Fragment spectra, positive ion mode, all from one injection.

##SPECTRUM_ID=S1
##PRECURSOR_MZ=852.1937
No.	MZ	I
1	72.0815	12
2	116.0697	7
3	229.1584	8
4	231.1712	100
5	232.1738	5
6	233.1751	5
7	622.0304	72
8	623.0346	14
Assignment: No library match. No formula scored well. Fragments with one fitting formula: 116.0697 C5H10NO2+, 72.0815 C4H10N+. RT = 72 s

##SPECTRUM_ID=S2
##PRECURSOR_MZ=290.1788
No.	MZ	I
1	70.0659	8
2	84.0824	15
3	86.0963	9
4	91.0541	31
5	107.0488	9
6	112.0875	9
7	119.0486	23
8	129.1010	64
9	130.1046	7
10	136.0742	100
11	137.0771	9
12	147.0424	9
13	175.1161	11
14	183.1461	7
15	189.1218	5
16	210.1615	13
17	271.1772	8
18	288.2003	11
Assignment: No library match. No formula scored well. Fragments with one fitting formula: 86.0963 C5H12N+, 70.0659 C4H8N+. RT = 185 s

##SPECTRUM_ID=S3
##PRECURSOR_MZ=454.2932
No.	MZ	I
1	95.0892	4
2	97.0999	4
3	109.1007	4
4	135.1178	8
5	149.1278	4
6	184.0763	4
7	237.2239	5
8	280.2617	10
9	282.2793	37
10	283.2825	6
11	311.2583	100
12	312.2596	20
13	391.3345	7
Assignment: Likely formula C21H44NO7P ([M+H]+, ion C21H45NO7P+). Class: Glycerophospholipids. Confidence 0.76. RT = 387 s.
Peaks: 311.2583 = C19H35O3+; 282.2793 = C18H36NO+; 280.2617 = C18H34NO+; 135.1178 = C10H15+; 109.1007 = C8H13+; 97.0999 = C7H13+

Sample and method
Source given for the study: food metagenome
MS platform: maXis
Method: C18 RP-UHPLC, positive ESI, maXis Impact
Extract: ethanol-water (19:1)
Strain: organic, Sun Fed Ranch
Material: ground meat
Dataset: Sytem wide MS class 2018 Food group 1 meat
